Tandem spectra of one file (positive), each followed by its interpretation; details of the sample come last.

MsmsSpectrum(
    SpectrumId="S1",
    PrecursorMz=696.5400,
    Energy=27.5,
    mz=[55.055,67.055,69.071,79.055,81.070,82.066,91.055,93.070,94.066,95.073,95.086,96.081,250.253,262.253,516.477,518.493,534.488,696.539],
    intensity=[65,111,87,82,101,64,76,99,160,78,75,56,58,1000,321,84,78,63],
    assignment=["C4H7+","C5H7+","C5H9+","C6H7+","C6H9+","C5H8N+","C7H7+","C7H9+","C6H8N+","","C7H11+","C6H10N+","C17H32N+","C18H32N+","C34H62NO2+","C34H64NO2+","C34H64NO3+","C40H74NO8+ (precursor)"]
)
Tentatively the lipid HexCer 34:3;O2 (C40H73NO8, [M+H]+).

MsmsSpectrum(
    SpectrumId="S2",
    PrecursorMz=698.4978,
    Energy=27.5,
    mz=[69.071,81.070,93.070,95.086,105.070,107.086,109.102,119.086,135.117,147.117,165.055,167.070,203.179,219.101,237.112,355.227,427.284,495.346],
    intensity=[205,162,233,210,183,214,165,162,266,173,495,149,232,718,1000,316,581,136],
    assignment=["C5H9+","C6H9+","C7H9+","C7H11+","C8H9+","C8H11+","C8H13+","C9H11+","C10H15+","C11H15+","C9H9O3+","C9H11O3+","C15H23+","C13H15O3+","C13H17O4+","C23H31O3+","C27H39O4+","C32H47O4+"]
)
Ion formula probably C42H68NO7+.

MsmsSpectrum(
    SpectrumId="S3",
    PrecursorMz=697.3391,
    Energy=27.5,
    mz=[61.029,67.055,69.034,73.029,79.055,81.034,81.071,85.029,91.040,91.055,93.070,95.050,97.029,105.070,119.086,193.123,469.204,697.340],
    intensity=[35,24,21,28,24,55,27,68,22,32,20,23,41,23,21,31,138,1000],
    assignment=["C2H5O2+","C5H7+","C4H5O+","C3H5O2+","C6H7+","C5H5O+","C6H9+","C4H5O2+","C3H7O3+","C7H7+","C7H9+","C6H7O+","C5H5O2+","C8H9+","C9H11+","C12H17O2+","C21H34NaO10+","C33H54NaO14+ (precursor)"]
)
Tentatively the lipid MGDG 24:4;O4 (C33H54O14, [M+Na]+).

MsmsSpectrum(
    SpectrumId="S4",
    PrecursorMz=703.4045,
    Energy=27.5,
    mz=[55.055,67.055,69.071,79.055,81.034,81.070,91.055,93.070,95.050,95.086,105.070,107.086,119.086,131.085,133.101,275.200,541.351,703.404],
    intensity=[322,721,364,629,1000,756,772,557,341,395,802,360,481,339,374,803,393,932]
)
Neutral losses: C6H10O5 to 541.351. Formula candidates: C39H59O11+ 0.76. If right, neutral C39H58O11, [M+H]+. If C39H59O11+: fragment formulas: 541.351 C33H49O6+, 275.200 C18H27O2+, 133.101 C10H13+, 131.085 C10H11+, 119.086 C9H11+, 107.086 C8H11+, 105.070 C8H9+, 95.086 C7H11+, 95.050 C6H7O+, 93.070 C7H9+, 91.055 C7H7+, 81.070 C6H9+, 81.034 C5H5O+, 79.055 C6H7+, 69.071 C5H9+, 67.055 C5H7+, 55.055 C4H7+. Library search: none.

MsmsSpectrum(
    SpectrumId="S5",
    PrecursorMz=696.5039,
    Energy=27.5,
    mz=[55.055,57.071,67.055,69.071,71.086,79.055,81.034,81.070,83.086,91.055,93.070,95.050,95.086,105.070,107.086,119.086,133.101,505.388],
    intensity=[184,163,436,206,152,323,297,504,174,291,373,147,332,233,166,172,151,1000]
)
Formula candidates: C39H70NO9+ 0.78. If right, neutral C39H69NO9, [M+H]+. If C39H70NO9+: fragments: 505.388 C31H53O5+, 133.101 C10H13+, 119.086 C9H11+, 107.086 C8H11+, 105.070 C8H9+, 95.086 C7H11+, 95.050 C6H7O+, 93.070 C7H9+, 91.055 C7H7+, 83.086 C6H11+, 81.070 C6H9+, 81.034 C5H5O+, 79.055 C6H7+, 71.086 C5H11+, 69.071 C5H9+, 67.055 C5H7+, 57.071 C4H9+, 55.055 C4H7+. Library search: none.

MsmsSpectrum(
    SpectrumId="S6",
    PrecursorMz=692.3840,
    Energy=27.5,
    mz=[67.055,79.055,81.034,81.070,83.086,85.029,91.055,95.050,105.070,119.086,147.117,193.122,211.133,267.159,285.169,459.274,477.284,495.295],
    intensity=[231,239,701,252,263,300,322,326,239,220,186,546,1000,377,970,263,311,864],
    assignment=["C5H7+","C6H7+","C5H5O+","C6H9+","C6H11+","C4H5O2+","C7H7+","C6H7O+","C8H9+","C9H11+","C11H15+","C12H17O2+","C12H19O3+","C15H23O4+","C15H25O5+","","","C27H43O8+"]
)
Tentatively the lipid MGDG 24:4;O4 (C33H54O14, [M+NH4]+).

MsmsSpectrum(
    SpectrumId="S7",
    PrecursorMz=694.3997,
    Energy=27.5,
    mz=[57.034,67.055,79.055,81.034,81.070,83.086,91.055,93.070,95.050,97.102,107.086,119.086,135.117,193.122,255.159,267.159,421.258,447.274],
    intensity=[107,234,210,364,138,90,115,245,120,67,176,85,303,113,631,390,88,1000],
    assignment=["C3H5O+","C5H7+","C6H7+","C5H5O+","C6H9+","C6H11+","C7H7+","C7H9+","C6H7O+","C7H13+","C8H11+","C9H11+","C10H15+","C12H17O2+","C14H23O4+","C15H23O4+","",""]
)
Ion C33H60NO14+, likely [M+NH4]+ of C33H56O14; structure open.

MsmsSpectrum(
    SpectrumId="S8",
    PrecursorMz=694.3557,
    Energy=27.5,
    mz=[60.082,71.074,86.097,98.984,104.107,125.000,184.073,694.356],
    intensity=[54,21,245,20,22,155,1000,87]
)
Fragments with one fitting formula: 86.097 C5H12N+. Formula candidates: C37H53NNaO10+ 0.47. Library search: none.

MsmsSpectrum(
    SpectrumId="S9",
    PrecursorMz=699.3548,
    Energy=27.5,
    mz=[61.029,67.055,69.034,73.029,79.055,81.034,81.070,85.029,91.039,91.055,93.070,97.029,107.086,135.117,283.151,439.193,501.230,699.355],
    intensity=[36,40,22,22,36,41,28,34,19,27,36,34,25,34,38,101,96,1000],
    assignment=["C2H5O2+","C5H7+","C4H5O+","C3H5O2+","C6H7+","C5H5O+","C6H9+","C4H5O2+","C3H7O3+","C7H7+","C7H9+","C5H5O2+","C8H11+","C10H15+","C13H24NaO5+","C20H32NaO9+","C22H38NaO11+","C33H56NaO14+ (precursor)"]
)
Ion formula probably C33H56NaO14+.

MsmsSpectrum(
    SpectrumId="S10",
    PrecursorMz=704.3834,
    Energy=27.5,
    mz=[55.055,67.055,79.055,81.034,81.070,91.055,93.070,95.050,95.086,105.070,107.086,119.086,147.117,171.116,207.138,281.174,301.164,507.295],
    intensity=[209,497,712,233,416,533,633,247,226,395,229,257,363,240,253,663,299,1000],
    assignment=["C4H7+","C5H7+","C6H7+","C5H5O+","C6H9+","C7H7+","C7H9+","C6H7O+","C7H11+","C8H9+","C8H11+","C9H11+","C11H15+","C13H15+","C13H19O2+","C16H25O4+","C15H25O6+","C28H43O8+"]
)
Ion C34H58NO14+, likely [M+NH4]+ of C34H54O14; structure open.

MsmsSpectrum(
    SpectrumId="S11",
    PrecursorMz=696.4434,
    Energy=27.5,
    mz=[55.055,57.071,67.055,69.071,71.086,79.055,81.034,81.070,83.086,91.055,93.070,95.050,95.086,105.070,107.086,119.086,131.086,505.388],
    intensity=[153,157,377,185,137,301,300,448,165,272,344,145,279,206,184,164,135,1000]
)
Formula candidates: C34H67NO11P+ 0.60. If right, neutral C34H66NO11P, [M+H]+. If C34H67NO11P+: assigned ions: 505.388 C31H53O5+, 131.086 C10H11+, 119.086 C9H11+, 107.086 C8H11+, 105.070 C8H9+, 95.086 C7H11+, 95.050 C6H7O+, 93.070 C7H9+, 91.055 C7H7+, 83.086 C6H11+, 81.070 C6H9+, 81.034 C5H5O+, 79.055 C6H7+, 71.086 C5H11+, 69.071 C5H9+, 67.055 C5H7+, 57.071 C4H9+, 55.055 C4H7+. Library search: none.

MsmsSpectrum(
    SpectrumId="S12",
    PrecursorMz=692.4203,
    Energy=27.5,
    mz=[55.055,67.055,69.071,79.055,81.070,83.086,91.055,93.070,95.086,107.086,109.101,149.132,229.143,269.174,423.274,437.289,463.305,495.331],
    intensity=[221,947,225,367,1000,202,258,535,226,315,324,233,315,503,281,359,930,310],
    assignment=["C4H7+","C5H7+","C5H9+","C6H7+","C6H9+","C6H11+","C7H7+","C7H9+","C7H11+","C8H11+","C8H13+","C11H17+","C12H21O4+","C15H25O4+","C24H39O6+","C25H41O6+","","C28H47O7+"]
)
Ion formula probably C34H62NO13+.

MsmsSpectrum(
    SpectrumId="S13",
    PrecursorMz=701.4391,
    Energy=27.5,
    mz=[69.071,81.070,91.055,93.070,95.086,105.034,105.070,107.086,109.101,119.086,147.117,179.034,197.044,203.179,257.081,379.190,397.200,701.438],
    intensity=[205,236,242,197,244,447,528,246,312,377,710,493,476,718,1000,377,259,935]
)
Fragments with one fitting formula: 147.117 C11H15+, 119.086 C9H11+, 109.101 C8H13+, 107.086 C8H11+, 105.070 C8H9+, 95.086 C7H11+, 93.070 C7H9+, 91.055 C7H7+, 81.070 C6H9+, 69.071 C5H9+. Commonly read as 91.055 (benzyl or tropylium), though other structures fit. Formula candidates: C44H61O7+ 0.24; C37H66O10P+ 0.22. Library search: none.

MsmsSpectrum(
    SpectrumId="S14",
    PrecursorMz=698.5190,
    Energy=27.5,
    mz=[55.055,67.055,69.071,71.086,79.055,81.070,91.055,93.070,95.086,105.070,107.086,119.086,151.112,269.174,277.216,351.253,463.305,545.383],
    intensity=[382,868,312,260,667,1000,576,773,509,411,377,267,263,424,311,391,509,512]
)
Formula candidates: C39H72NO9+ 0.77. If right, neutral C39H71NO9, [M+H]+. If C39H72NO9+: assigned ions: 351.253 C21H35O4+, 277.216 C18H29O2+, 269.174 C15H25O4+, 151.112 C10H15O+, 119.086 C9H11+, 107.086 C8H11+, 105.070 C8H9+, 95.086 C7H11+, 93.070 C7H9+, 91.055 C7H7+, 81.070 C6H9+, 79.055 C6H7+, 71.086 C5H11+, 69.071 C5H9+, 67.055 C5H7+, 55.055 C4H7+. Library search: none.

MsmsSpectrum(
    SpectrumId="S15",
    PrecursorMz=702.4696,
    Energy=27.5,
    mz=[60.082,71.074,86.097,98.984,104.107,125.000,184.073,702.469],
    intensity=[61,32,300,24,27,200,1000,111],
    assignment=["C3H10N+","","C5H12N+","","","C2H6O4P+","C5H15NO4P+","C37H69NO9P+ (precursor)"]
)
Ion formula probably C37H69NO9P+.

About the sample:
Study organism: Hypericum longistylum
MS platform: Q Exactive
Project: Reference metabolome of Hypericum longistylum, several tissues, redundant spectra removed
